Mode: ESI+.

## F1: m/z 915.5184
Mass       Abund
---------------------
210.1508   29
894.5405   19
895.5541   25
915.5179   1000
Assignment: Composition C48H72N6NaO10+; not identified further. Another ion of the same compound would help confirm this. RT = 5.9 min

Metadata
Sample origin: Cyanobacteria
Mass spectrometer: maXis
Title: Cyanobacteria Plate 32 33 34
Keywords: cyanobacterial extracts
